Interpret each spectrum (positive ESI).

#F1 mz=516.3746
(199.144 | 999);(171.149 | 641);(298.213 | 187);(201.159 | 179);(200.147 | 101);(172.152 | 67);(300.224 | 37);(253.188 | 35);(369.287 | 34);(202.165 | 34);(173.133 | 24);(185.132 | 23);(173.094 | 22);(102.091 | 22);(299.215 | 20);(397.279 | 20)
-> Best ion formula, uncertain: C25H50N5O6+. This ion alone may not settle the call. RT = 225 s.
Peaks: 171.149 C9H19N2O+ | 199.144 C10H19N2O2+ | 201.159 C10H21N2O2+ | 298.213 C15H28N3O3+

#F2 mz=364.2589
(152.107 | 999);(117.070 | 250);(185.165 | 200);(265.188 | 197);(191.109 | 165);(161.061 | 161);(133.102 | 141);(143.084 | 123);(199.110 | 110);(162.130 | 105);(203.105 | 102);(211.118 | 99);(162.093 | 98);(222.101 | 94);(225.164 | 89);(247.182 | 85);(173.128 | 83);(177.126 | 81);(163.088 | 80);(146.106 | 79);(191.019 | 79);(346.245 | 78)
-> Best ion formula, uncertain: C20H34N3O3+. RT = 230 s.
Peaks: 117.070 C9H9+ | 133.102 C10H13+ | 152.107 C9H14NO+ | 173.128 C8H17N2O2+ (loss of C12H17NO) | 185.165 C10H21N2O+ (loss of C10H13NO2) | 199.110 C12H13N3+• | 203.105 C11H13N3O+• | 225.164 C17H21+ (loss of C3H13N3O3)

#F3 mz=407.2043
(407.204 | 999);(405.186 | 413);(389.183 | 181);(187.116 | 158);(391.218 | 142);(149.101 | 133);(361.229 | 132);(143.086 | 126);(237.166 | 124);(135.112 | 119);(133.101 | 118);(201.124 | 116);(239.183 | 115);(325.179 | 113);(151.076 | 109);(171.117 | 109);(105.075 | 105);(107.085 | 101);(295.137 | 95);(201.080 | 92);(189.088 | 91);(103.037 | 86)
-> Best ion formula, uncertain: C20H32NaO7+. A better scan would help confirm this. RT = 231 s

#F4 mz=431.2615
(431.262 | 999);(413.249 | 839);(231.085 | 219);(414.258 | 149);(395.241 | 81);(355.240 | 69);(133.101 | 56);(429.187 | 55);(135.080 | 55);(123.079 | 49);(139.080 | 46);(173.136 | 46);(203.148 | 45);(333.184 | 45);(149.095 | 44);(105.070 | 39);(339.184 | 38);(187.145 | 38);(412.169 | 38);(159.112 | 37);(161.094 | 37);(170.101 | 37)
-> Low-mass fragments fit 133.101 C10H13+. Tentative formulas, best first: C20H40NaO8+ 0.45. RT = 232 s

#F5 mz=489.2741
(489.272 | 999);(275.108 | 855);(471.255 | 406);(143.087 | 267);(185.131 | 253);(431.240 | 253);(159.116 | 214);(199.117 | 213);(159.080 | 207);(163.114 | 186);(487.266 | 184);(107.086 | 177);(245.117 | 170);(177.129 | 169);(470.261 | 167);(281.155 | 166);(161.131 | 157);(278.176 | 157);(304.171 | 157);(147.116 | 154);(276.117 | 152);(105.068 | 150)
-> Low-mass fragments fit 147.116 C11H15+, 107.086 C8H11+. RT = 233 s

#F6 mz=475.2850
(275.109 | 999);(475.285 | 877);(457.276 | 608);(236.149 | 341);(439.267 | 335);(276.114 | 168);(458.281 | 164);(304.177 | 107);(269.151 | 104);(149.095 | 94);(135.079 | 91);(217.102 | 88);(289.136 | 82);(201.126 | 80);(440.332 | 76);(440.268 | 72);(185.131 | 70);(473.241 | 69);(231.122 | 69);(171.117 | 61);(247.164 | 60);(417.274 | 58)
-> Best ion formula, uncertain: C28H43O4S+. A better scan would help confirm this. RT = 236 s.
Peaks: 149.095 C10H13O+ | 171.117 C13H15+ | 185.131 C14H17+ | 275.109 C16H19O2S+ | 439.267 C28H39O2S+ (loss of 2 H2O) | 457.276 C28H41O3S+ (loss of H2O) | 475.285 C28H43O4S+ (precursor)
Possible structures for C28H42O4S [M+H]+ (probability): 33% Lunacalcipol, C=C1C(=CC=C2CCCC3(C)C(C(C)CC=CS(=O)(=O)C(C)(C)C)=CCC23)CC(O)CC1O | 67% none of these

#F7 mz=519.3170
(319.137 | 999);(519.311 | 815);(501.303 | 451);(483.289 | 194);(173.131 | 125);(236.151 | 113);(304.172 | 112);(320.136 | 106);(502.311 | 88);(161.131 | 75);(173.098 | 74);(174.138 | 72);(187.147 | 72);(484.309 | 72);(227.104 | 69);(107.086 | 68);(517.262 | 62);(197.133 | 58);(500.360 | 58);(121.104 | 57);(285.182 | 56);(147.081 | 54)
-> Low-mass fragments fit 107.086 C8H11+. RT = 238 s

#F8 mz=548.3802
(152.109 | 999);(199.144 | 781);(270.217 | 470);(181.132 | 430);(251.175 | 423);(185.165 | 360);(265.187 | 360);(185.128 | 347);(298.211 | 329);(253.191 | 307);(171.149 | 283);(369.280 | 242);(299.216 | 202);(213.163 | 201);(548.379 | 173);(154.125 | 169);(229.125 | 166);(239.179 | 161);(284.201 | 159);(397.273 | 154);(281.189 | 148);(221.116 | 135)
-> Best ion formula, uncertain: C29H50N5O5+. RT = 244 s.
Peaks: 171.149 C9H19N2O+ | 181.132 C8H15N5+• | 185.128 C9H17N2O2+ | 185.165 C10H21N2O+ | 199.144 C10H19N2O2+ | 213.163 C16H21+ | 239.179 C18H23+ | 251.175 C14H23N2O2+ | 253.191 C14H25N2O2+ | 265.187 C10H25N4O4+ | 270.217 C14H28N3O2+ | 281.189 C20H25O+ | 284.201 C19H26NO+ | 298.211 C15H28N3O3+ | 369.280 C25H37O2+ (loss of C4H13N5O3) | 397.273 C26H37O3+ (loss of C3H13N5O2) | 548.379 C29H50N5O5+ (precursor)

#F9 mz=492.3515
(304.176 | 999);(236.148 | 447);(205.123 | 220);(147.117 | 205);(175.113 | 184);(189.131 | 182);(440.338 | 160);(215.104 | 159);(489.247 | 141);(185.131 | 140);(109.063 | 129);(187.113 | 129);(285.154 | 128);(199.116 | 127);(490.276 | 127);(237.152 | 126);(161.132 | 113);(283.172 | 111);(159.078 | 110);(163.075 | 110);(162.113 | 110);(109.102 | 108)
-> Best ion formula, uncertain: C25H50NO8+. A better scan would help confirm this. RT = 244 s

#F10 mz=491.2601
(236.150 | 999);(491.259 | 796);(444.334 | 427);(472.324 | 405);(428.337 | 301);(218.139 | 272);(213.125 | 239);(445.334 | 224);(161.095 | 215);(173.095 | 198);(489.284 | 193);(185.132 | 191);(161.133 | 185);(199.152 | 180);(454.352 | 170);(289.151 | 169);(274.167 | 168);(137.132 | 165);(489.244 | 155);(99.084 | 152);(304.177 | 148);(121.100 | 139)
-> Low-mass fragments fit 161.133 C12H17+, 137.132 C10H17+. RT = 247 s

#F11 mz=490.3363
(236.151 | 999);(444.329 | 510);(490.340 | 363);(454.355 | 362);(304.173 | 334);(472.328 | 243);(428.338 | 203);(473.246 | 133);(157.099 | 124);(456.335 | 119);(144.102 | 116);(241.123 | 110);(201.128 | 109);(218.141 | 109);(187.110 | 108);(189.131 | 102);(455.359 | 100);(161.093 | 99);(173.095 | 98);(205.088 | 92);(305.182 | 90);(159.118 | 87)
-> Mass differences fit CH2O2 to 444.329. Low-mass fragments fit 144.102 C7H14NO2+. RT = 248 s

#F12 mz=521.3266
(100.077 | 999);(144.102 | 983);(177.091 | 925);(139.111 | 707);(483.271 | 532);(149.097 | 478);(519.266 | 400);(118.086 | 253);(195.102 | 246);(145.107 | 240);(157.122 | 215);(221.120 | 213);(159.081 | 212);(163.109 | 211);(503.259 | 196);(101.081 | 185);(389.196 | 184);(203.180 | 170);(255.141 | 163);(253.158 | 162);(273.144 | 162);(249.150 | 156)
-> Low-mass fragments fit 157.122 C9H17O2+, 144.102 C7H14NO2+, 118.086 C5H12NO2+. RT = 249 s

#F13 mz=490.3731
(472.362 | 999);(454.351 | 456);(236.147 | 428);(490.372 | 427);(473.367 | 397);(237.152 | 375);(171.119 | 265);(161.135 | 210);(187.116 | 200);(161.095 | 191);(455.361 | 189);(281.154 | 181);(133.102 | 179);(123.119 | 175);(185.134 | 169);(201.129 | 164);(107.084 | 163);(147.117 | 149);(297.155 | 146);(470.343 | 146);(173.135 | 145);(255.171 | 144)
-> Best ion formula, uncertain: C26H52NO7+. RT = 254 s

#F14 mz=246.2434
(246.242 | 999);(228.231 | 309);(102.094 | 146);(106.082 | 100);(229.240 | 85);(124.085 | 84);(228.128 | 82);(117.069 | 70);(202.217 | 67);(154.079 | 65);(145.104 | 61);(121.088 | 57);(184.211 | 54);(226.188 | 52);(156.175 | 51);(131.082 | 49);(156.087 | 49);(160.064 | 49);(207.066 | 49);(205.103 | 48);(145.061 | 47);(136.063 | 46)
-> Composition C14H32NO2+; not identified further. A better scan would help confirm this. RT = 257 s

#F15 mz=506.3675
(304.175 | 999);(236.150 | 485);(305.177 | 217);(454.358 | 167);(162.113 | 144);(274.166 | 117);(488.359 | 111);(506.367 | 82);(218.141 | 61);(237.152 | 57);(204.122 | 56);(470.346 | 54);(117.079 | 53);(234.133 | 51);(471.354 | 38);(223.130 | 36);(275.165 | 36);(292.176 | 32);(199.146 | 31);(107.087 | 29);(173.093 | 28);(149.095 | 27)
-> Best ion formula, uncertain: C26H52NO8+. RT = 257 s.
Peaks: 162.113 C7H16NO3+ | 204.122 C9H18NO4+ | 234.133 C10H20NO5+ | 236.150 C10H22NO5+ | 274.166 C13H24NO5+ | 304.175 C14H26NO6+ | 470.346 C26H48NO6+ (loss of 2 H2O) | 488.359 C26H50NO7+ (loss of H2O) | 506.367 C26H52NO8+ (precursor)

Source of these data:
Organism or sample type: Atta texana
Acquired on: maXis
Run details: setting: trash location TT; material: ant trash material; method: C18 reversed phase LC, maXis Q-TOF, ESI positive; extract: dichloromethane-methanol (2:1)
Data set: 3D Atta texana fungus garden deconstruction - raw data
